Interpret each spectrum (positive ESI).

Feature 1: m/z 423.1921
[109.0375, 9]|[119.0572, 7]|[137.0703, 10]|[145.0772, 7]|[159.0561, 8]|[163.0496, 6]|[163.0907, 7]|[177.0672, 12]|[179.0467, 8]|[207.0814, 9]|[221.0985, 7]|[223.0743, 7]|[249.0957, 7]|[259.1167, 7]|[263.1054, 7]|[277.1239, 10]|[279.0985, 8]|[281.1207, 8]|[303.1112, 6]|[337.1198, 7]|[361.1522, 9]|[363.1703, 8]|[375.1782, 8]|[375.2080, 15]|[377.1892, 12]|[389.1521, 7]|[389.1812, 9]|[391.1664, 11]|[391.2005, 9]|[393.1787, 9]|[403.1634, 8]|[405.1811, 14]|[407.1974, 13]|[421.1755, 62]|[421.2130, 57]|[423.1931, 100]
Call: Ion formula probably C24H27N2O5+. Retention 0.8 min.

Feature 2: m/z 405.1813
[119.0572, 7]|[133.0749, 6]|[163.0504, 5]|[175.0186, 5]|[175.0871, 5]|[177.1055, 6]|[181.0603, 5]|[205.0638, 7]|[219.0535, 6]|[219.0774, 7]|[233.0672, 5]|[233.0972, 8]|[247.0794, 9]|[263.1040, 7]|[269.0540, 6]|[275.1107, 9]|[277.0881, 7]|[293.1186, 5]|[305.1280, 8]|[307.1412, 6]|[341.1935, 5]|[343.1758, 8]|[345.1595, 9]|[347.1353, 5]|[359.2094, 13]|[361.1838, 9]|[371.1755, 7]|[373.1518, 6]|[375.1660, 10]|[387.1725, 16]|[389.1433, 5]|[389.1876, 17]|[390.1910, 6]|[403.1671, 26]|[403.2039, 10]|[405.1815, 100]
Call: Ion formula probably C24H25N2O4+. A better scan would help confirm this. Retention 1.1 min.

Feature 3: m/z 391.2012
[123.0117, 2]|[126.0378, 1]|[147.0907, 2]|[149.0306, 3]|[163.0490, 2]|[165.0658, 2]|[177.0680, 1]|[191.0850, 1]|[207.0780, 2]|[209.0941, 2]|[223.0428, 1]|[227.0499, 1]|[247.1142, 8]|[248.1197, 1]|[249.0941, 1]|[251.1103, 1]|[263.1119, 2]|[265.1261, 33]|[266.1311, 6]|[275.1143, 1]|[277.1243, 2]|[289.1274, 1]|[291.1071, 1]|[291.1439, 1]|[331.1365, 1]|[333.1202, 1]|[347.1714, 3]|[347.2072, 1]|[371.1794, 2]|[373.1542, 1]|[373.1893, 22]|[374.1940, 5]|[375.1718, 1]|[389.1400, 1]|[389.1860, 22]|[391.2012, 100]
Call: Ion formula probably C24H27N2O3+. A better scan would help confirm this. Retention 0.9 min.

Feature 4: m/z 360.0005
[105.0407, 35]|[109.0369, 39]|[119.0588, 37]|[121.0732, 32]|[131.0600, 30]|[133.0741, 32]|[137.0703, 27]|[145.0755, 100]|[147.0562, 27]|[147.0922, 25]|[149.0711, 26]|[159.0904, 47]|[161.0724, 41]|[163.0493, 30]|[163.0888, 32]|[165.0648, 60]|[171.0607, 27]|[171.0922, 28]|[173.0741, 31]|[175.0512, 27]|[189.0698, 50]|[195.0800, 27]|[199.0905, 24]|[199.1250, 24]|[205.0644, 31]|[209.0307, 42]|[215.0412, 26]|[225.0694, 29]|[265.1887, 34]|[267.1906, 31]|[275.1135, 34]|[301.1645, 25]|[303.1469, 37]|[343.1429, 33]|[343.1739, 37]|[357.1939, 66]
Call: Small ions: 147.0922 C9H11N2+, 145.0755 C9H9N2+, 131.0600 C8H7N2+. No confident formula. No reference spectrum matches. Retention 0.9 min.

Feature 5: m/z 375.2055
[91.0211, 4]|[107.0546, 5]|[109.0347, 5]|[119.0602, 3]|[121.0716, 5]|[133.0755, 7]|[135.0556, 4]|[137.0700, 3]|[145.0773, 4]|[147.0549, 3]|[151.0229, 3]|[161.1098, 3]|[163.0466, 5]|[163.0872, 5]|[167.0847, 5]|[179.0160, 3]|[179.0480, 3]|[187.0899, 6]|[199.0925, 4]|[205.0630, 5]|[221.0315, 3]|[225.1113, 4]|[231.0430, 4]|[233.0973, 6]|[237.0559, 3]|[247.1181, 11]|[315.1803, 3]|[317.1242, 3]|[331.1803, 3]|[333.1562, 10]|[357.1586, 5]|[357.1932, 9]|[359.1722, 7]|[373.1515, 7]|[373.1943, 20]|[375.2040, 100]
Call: Losses from the precursor: H2O to 357.1932. Small ions: 133.0755 C8H9N2+, 119.0602 C7H7N2+. No confident formula. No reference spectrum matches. Retention 0.9 min.

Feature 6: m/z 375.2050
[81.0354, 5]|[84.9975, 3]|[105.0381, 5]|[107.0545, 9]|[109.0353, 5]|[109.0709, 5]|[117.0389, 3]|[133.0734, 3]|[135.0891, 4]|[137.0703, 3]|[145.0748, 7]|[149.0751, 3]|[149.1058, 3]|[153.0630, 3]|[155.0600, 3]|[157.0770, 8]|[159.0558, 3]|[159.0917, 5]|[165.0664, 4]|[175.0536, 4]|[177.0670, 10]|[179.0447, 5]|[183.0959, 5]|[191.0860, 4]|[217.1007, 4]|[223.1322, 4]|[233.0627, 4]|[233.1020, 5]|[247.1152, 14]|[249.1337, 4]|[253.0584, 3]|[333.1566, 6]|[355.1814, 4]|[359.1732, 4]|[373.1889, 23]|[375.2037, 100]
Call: Losses from the precursor: C3H6 to 333.1566. Small ions: 159.0917 C10H11N2+. No confident formula. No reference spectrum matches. Retention 1.0 min.

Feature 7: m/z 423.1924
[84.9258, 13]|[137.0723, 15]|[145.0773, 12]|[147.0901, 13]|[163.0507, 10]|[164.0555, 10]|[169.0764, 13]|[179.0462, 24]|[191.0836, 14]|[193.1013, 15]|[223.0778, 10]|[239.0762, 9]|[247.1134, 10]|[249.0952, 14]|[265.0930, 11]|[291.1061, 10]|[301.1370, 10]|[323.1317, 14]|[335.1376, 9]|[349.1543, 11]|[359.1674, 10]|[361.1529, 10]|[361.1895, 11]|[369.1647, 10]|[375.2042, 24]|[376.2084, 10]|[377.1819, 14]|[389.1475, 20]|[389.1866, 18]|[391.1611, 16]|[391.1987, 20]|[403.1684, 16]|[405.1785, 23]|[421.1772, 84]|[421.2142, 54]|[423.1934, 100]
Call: Ion formula probably C24H27N2O5+. Retention 0.9 min.

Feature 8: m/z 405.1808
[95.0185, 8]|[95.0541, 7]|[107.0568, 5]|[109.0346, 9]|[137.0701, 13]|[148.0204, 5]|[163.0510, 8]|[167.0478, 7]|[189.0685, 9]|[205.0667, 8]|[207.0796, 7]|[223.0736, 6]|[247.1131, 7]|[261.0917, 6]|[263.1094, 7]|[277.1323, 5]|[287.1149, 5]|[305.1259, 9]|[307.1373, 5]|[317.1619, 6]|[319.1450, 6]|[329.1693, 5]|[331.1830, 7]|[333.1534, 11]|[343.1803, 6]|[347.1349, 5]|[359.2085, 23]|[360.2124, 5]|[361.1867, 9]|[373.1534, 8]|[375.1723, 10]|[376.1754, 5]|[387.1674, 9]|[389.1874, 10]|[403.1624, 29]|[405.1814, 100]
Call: Ion formula probably C24H25N2O4+. A better scan would help confirm this. Retention 1.1 min.

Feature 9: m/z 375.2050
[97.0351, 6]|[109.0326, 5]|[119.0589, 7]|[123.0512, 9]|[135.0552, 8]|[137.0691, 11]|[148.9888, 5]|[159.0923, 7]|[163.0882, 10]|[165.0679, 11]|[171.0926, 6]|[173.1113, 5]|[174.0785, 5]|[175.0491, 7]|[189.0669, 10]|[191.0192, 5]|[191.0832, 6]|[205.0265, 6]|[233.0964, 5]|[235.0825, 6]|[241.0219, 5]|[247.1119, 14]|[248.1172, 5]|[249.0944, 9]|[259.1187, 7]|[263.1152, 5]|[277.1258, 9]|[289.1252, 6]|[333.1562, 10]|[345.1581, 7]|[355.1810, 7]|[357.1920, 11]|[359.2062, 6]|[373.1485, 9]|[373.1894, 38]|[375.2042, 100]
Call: Losses from the precursor: C3H6 to 333.1562. Small ions: 159.0923 C10H11N2+. Candidate ion formulas, none certain: C17H32N2O5P+ (53% of fragment height). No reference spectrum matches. Retention 0.9 min.

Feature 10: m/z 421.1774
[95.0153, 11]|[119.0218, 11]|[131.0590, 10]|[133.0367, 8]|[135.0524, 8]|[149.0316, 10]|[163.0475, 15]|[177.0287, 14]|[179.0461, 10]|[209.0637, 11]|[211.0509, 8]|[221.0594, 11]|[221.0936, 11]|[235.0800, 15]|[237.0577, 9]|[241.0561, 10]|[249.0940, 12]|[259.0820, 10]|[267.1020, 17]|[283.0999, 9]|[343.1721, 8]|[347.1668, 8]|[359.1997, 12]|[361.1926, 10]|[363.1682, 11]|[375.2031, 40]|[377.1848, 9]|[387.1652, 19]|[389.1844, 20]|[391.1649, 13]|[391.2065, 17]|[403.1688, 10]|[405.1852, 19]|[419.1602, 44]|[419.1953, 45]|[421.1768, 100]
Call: Losses from the precursor: CH2O to 391.1649. No confident formula. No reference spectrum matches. Retention 1.0 min.

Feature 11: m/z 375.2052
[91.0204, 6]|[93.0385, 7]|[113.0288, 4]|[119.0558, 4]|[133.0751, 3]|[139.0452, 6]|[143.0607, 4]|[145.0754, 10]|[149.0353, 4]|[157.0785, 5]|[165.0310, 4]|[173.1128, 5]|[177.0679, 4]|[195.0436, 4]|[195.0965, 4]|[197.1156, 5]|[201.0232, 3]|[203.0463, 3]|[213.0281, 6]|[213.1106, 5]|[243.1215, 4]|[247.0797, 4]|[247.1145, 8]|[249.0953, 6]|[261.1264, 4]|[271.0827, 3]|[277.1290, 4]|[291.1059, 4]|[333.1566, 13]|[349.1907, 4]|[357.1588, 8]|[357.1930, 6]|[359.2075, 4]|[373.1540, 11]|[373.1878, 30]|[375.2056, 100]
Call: Losses from the precursor: H2O to 357.1930, C3H6 to 333.1566. Small ions: 145.0754 C9H9N2+, 143.0607 C9H7N2+. No confident formula. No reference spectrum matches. Retention 0.9 min.

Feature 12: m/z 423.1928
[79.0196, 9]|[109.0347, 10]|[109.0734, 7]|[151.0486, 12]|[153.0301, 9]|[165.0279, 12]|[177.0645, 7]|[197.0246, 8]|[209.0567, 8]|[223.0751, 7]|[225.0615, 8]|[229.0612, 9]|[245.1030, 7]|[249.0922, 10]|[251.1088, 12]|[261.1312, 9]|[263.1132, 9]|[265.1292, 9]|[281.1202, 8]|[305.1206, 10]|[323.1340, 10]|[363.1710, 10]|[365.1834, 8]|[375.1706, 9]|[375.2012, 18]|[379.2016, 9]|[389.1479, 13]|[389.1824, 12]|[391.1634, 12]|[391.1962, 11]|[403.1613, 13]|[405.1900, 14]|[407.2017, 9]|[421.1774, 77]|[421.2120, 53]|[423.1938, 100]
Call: Ion formula probably C24H27N2O5+. A better scan would help confirm this. Retention 0.9 min.

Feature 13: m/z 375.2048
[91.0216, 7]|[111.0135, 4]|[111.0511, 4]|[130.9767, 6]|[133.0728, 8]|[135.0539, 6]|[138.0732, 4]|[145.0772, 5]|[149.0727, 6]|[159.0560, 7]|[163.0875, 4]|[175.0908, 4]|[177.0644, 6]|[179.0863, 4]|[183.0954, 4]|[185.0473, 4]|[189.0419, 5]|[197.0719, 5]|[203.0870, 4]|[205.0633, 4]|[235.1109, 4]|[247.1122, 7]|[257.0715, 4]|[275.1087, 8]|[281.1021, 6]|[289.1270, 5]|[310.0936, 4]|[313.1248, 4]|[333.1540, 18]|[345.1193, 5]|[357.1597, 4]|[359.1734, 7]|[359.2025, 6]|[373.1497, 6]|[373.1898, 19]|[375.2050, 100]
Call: Ion formula probably C22H28N2NaO2+. Retention 0.8 min.

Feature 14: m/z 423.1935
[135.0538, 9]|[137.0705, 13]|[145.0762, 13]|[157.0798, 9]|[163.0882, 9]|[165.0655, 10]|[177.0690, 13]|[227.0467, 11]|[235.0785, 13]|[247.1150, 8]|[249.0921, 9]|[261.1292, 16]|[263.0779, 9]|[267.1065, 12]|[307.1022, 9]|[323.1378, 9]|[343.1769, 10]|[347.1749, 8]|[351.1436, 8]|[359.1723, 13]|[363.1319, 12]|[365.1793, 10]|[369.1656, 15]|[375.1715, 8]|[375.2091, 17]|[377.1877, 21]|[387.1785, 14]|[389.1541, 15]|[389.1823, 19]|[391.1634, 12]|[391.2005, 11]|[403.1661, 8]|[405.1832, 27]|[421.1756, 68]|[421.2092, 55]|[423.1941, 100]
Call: Losses from the precursor: H2O to 405.1832, CH2O2 to 377.1877. Small ions: 145.0762 C9H9N2+. No confident formula. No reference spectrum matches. Retention 0.9 min.

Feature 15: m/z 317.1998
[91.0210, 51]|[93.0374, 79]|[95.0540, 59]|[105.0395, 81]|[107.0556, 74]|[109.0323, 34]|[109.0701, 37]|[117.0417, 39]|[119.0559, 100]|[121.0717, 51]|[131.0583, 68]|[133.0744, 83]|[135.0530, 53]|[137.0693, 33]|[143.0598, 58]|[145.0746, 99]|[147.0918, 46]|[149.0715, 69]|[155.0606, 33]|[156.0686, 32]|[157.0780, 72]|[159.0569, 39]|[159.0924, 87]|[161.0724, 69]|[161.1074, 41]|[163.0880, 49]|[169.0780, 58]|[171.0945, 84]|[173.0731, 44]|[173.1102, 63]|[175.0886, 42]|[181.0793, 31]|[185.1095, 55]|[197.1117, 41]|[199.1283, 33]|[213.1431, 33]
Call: Small ions: 161.1074 C10H13N2+, 147.0918 C9H11N2+, 143.0598 C9H7N2+. No confident formula. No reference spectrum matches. Retention 0.8 min.

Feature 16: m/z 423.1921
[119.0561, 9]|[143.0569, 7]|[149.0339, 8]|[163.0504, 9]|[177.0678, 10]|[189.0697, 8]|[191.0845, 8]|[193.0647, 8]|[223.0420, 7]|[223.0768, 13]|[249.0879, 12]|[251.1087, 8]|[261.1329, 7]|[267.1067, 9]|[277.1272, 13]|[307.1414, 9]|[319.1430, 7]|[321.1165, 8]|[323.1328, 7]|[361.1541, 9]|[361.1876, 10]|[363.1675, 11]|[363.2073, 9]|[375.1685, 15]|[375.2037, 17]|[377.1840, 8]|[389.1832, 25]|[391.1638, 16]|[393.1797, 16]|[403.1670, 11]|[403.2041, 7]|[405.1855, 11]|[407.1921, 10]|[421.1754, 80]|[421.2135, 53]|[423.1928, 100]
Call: Ion formula probably C24H27N2O5+. Retention 0.8 min.

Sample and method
Mass spectrometer: maXis
Study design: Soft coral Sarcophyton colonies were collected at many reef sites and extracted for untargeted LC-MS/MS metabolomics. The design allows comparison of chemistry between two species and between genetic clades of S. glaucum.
Method: C18 reverse phase, ESI positive, maXis
Extract: dichloromethane-methanol (1:1)
Run type: standard
Dataset: Sarcophyton coral samples from Palau
